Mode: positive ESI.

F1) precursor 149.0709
123.0443 100
122.0603 92 C7H8NO+ (loss of HCN)
94.0656 91 C6H8N+ (loss of C2HNO)
81.0341 67 C5H5O+ (loss of C3H4N2)
95.0496 60 C6H7O+ (loss of C2H2N2)
79.0548 22 C6H7+ (loss of C2H2N2O)
108.0447 19 C6H6NO+ (loss of C2H3N)
80.0501 18 C5H6N+ (loss of C3H3NO)
133.0294 12
105.0339 11 C7H5O+ (loss of CH4N2)
104.0540 9
109.0401 8 C5H5N2O+ (loss of C3H4)
106.0655 7 C7H8N+ (loss of HNCO)
104.0169 6
107.0495 6 C7H7O+ (loss of CH2N2)
93.0578 6
132.0652 6
72.0451 5 C3H6NO+ (loss of C5H3N)
126.0551 5
105.0702 4
132.0808 4
132.0443 4
122.0196 4
88.0223 3
94.0403 3
82.0655 3
121.0288 3
77.0390 3
Call: Composition C8H9N2O+; not identified further. Eluted at 147 s.

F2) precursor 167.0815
127.0585 100
151.0864 83
70.0658 52 C4H8N+ (loss of C4H3NO2)
127.0503 52 C5H7N2O2+ (loss of C3H4)
126.0551 45 C6H8NO2+ (loss of C2H3N)
110.0604 43 C6H8NO+ (loss of C2H3NO)
98.0605 38 C5H8NO+ (loss of C3H3NO)
99.0638 28
127.0867 21
109.0763 20 C6H9N2+ (loss of C2H2O2)
139.0585 14
125.0430 14
141.1385 12
94.0292 12 C5H4NO+ (loss of C3H7NO)
96.0448 12 C5H6NO+ (loss of C3H5NO)
123.0919 12 C7H11N2+ (loss of CO2)
141.1020 12
82.0657 11 C5H8N+ (loss of C3H3NO2)
151.0482 11
97.0481 11
123.0446 10 C7H7O2+ (loss of CH4N2)
124.0395 9 C6H6NO2+ (loss of C2H5N)
125.0709 9 C6H9N2O+ (loss of C2H2O)
109.0653 9 C7H9O+ (loss of CH2N2O)
81.0340 9 C5H5O+ (loss of C3H6N2O)
95.0497 8 C6H7O+ (loss of C2H4N2O)
152.0457 8
109.0478 7
Call: Best ion formula, uncertain: C8H11N2O2+. Eluted at 148 s.

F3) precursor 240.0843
240.0839 100 C9H15NNaO5+ precursor
110.0604 91 C6H8NO+
148.0368 33 C6H7NNaO2+ (loss of C3H8O3)
108.0447 6 C6H6NO+
83.0497 6 C5H7O+
83.0109 4 C2H4NaO2+
113.0600 4 C6H9O2+
208.0580 3
85.0289 3
71.0498 2
138.0549 2
180.0649 2
198.0759 2
Call: Best ion formula, uncertain: C9H15NNaO5+. Another ion of the same compound would help confirm this. Eluted at 149 s.

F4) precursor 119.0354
119.0355 100 C5H3N4+ precursor
92.0248 14 C4H2N3+ (loss of HCN)
91.0548 4
112.0132 2
73.0848 2
92.0500 1
73.0290 1
117.0697 1
101.0239 1
Call: Best ion formula, uncertain: C5H3N4+. May be an in-source fragment. Eluted at 150 s.

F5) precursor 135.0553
135.0552 100 C7H7N2O+ precursor
107.0607 53 C6H7N2+ (loss of CO)
80.0500 17 C5H6N+ (loss of C2HNO)
106.0529 5
Call: C7H7N2O+; most likely C7H6N2O as [M+H]+. No structure assigned. Eluted at 151 s.

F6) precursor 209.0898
209.0899 100 C8H14N2NaO3+ precursor
150.0529 84 C6H9NNaO2+ (loss of C2H5NO)
125.0711 18 C6H9N2O+ (loss of C2H5NaO2)
167.0815 12 C8H11N2O2+ (loss of H3NaO)
122.0602 11 C7H8NO+ (loss of CH6NNaO2)
149.0710 9 C8H9N2O+ (loss of H5NaO2)
108.0447 8 C6H6NO+
191.0808 6
179.0793 6 C7H12N2NaO2+ (loss of CH2O)
110.0603 6 C6H8NO+ (loss of C2H6NNaO2)
80.0500 4 C5H6N+
121.0762 3
163.0860 3
191.1181 3
94.0656 3
84.0450 3
139.0866 2
126.0552 2
149.1071 2
70.0658 2
Call: C8H14N2NaO3+; most likely C8H14N2O3 as [M+Na]+. No structure assigned. Eluted at 153 s.
Chance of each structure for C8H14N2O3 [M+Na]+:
- 1-(3-amino-3-oxopropyl)pyrrolidine-2-carboxylic acid, NC(=O)CCN1CCCC1C(=O)O 0.45
- 4-[(4-amino-4-oxobutan-2-yl)amino]but-2-enoic acid, CC(CC(N)=O)NCC=CC(=O)O 0.05
- something else 0.50

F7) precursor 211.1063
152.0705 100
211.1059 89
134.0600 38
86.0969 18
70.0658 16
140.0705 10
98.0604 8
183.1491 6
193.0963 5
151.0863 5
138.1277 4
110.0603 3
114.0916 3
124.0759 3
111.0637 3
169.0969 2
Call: Fragments with one fitting formula: 152.0705 C8H10NO2+, 151.0863 C8H11N2O+, 140.0705 C7H10NO2+, 98.0604 C5H8NO+, 86.0969 C5H12N+. Often a marker: 86.0969 (leucine or isoleucine immonium); isomers are possible. No confident formula. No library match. Eluted at 154 s.

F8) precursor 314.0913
136.0618 100 C5H6N5+
97.0289 77 C5H5O2+
137.0662 61
98.0322 45
297.0831 10
165.0609 7
164.0567 6 C6H6N5O+
143.0162 4 C6H7O2S+
179.0374 4 C6H11O4S+
144.0196 4
180.0403 4
179.0759 4
178.0728 3
84.0449 2
249.0808 2
162.0303 2
161.0266 2
Call: [M+H]+ of C11H15N5O4S; probably 5'-Deoxy-5'-(methylsulfinyl)adenosine, C[S+]([O-])CC1OC(n2cnc3c(N)ncnc32)C(O)C1O or a near isomer. Class: 5'-deoxyribonucleosides. Eluted at 155 s.
Chance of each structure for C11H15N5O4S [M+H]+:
- 5'-Deoxy-5'-(methylsulfinyl)adenosine, C[S+]([O-])CC1OC(n2cnc3c(N)ncnc32)C(O)C1O 0.36
- something else 0.64

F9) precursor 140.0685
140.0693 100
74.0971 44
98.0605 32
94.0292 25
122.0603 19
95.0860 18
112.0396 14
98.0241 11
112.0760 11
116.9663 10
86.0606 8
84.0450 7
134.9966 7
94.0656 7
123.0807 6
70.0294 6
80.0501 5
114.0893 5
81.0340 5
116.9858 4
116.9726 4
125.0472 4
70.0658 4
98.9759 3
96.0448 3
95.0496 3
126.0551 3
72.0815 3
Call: Fragments with one fitting formula: 98.0605 C5H8NO+, 96.0448 C5H6NO+, 94.0292 C5H4NO+, 86.0606 C4H8NO+, 84.0450 C4H6NO+. Often a marker: 84.0450 (glutamate or glutamine fragment); isomers are possible. No confident formula. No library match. Eluted at 159 s.

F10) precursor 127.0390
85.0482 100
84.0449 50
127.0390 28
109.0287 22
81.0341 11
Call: Composition C6H7O3+; not identified further. Some main peaks are unassigned, so the spectrum may be mixed. Eluted at 160 s.

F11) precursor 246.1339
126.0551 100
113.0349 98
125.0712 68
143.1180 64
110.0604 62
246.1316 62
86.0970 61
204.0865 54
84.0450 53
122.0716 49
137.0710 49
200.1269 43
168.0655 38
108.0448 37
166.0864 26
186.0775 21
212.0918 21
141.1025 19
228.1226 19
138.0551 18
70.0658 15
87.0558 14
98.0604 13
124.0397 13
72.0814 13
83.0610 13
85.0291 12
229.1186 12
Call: Mass differences fit C3H6 to 204.0865. Fragments with one fitting formula: 143.1180 C7H15N2O+, 141.1025 C7H13N2O+, 137.0710 C7H9N2O+, 126.0551 C6H8NO2+, 125.0712 C6H9N2O+, 122.0716 C6H8N3+, 110.0604 C6H8NO+, 98.0604 C5H8NO+, 87.0558 C3H7N2O+, 86.0970 C5H12N+, 83.0610 C4H7N2+. Often a marker: 86.0970 (leucine or isoleucine immonium); isomers are possible. No confident formula. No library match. Eluted at 162 s.

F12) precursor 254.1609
195.1129 100 C10H15N2O2+ (loss of CH5N3)
254.1613 74 C11H20N5O2+ precursor
167.1179 15 C9H15N2O+ (loss of C2H5N3O)
194.1289 11 C10H16N3O+ (loss of CH4N2O)
125.0711 8 C6H9N2O+
70.0658 7 C4H8N+
98.0605 6 C5H8NO+
237.1345 4 C11H17N4O2+ (loss of NH3)
123.0919 3
183.0847 3
Call: [M+H]+ of C11H19N5O2; a weak lead is Verpacamide A, NC(N)=NCCCC1NC(=O)C2CCCN2C1=O or something close to it. Eluted at 162 s.
Chance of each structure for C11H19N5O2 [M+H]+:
- Verpacamide A, NC(N)=NCCCC1NC(=O)C2CCCN2C1=O 0.60
- something else 0.40

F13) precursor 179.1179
139.0972 100
139.0859 82 C7H11N2O+ (loss of C3H4)
122.0603 69 C7H8NO+ (loss of C3H7N)
97.0765 63 C5H9N2+ (loss of C5H6O)
117.0549 55
110.0604 43 C6H8NO+ (loss of C4H7N)
140.0705 26
98.0606 25 C5H8NO+ (loss of C5H7N)
163.0857 21
105.0452 20 C6H5N2+ (loss of C4H10O)
153.0763 16
121.0313 13
84.9602 13
122.0685 13
121.0762 12 C7H9N2+ (loss of C3H6O)
70.0658 11 C4H8N+
80.0501 11 C5H6N+ (loss of C5H9NO)
94.0656 11 C6H8N+ (loss of C4H7NO)
139.0498 9
122.0242 8
85.0290 8
126.0902 8
135.0910 8 C8H11N2+ (loss of C2H4O)
163.0967 8
110.0712 7
93.0451 7 C5H5N2+ (loss of C5H10O)
153.1015 7 C8H13N2O+ (loss of C2H2)
111.0551 7 C5H7N2O+ (loss of C5H8)
Call: Best ion formula, uncertain: C10H15N2O+. Eluted at 163 s.

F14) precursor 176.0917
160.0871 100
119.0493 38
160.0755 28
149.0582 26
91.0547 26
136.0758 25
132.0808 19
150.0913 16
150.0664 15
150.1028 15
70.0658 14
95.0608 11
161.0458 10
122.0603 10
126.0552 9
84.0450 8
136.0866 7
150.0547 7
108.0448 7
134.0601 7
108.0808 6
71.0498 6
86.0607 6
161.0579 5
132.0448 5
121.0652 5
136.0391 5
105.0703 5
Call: Best ion formula, uncertain: C7H14NO4+. Some main peaks are unassigned, so the spectrum may be mixed. Eluted at 164 s.

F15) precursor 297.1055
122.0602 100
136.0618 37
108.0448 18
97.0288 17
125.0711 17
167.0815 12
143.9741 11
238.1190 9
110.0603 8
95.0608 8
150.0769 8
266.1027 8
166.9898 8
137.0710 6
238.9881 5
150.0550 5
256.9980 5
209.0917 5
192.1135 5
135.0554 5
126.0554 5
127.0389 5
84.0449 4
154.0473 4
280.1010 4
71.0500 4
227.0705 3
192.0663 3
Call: Fragments with one fitting formula: 167.0815 C8H11N2O2+, 137.0710 C7H9N2O+, 136.0618 C5H6N5+, 125.0711 C6H9N2O+, 122.0602 C7H8NO+, 110.0603 C6H8NO+, 108.0448 C6H6NO+, 97.0288 C5H5O2+, 95.0608 C5H7N2+. Often a marker: 136.0618 (protonated adenine); isomers are possible. No confident formula. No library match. Eluted at 169 s.

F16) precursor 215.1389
116.0709 100 C5H10NO2+ (loss of C5H9NO)
72.0815 53 C4H10N+
70.0658 24 C4H8N+
215.1388 10 C10H19N2O3+ precursor
140.0341 4
Call: [M+H]+ of C10H18N2O3; probably Valylproline, CC(C)C(N)C(=O)N1CCCC1C(=O)O or a near isomer. Class: Carboxylic acids and derivatives. Eluted at 169 s.
Chance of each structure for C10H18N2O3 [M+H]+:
- Valylproline, CC(C)C(N)C(=O)N1CCCC1C(=O)O 0.76
- something else 0.24

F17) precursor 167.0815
127.0872 100
127.0590 81
70.0658 76 C4H8N+ (loss of C4H3NO2)
127.0507 50 C5H7N2O2+ (loss of C3H4)
151.0857 45
98.0605 40 C5H8NO+ (loss of C3H3NO)
127.0770 37
126.0552 35 C6H8NO2+ (loss of C2H3N)
110.0603 34 C6H8NO+ (loss of C2H3NO)
125.0711 34 C6H9N2O+ (loss of C2H2O)
97.0404 28 C4H5N2O+ (loss of C4H6O)
109.0765 25 C6H9N2+ (loss of C2H2O2)
94.0293 24 C5H4NO+ (loss of C3H7NO)
99.0642 19
126.0749 19
143.0533 18
123.0445 18 C7H7O2+ (loss of CH4N2)
151.0506 18 C7H7N2O2+ (loss of CH4)
139.0586 16
128.0597 15
95.0496 15 C6H7O+ (loss of C2H4N2O)
81.0341 14 C5H5O+ (loss of C3H6N2O)
151.1229 12
109.0481 12
97.0485 12
125.0425 11
141.1024 11
142.0499 11
Call: Best ion formula, uncertain: C8H11N2O2+. Eluted at 172 s.

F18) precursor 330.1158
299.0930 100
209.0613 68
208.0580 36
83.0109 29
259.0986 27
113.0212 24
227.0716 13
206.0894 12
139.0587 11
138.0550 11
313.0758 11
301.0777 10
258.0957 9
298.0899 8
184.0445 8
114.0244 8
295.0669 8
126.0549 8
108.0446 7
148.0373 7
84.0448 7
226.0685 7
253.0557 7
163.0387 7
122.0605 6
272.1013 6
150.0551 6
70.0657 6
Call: C12H21NNaO8+; most likely C12H21NO8 as [M+Na]+. No structure assigned. Eluted at 172 s.

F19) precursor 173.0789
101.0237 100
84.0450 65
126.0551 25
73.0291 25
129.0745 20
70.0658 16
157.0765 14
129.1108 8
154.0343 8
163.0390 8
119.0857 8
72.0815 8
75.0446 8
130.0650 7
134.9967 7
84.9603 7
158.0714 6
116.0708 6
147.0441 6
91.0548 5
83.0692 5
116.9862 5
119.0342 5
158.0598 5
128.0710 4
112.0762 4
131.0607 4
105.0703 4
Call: Fragments with one fitting formula: 126.0551 C6H8NO2+, 116.0708 C5H10NO2+, 101.0237 C4H5O3+, 75.0446 C3H7O2+. No confident formula. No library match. Eluted at 173 s.

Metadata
MS platform: Q Exactive
Study design: Streptomyces species, including clavulanic acid producers, were grown on solid media and extracted with methanol (M) or PBS. Extracts were compared by untargeted LC-MS/MS to link metabolites to biosynthetic gene clusters. Runs include overexpression and knockout strains versus wild type, several media, environmental samples, media controls and blanks.
Sample: extract: methanol; medium: YMS; run type: medium control
Data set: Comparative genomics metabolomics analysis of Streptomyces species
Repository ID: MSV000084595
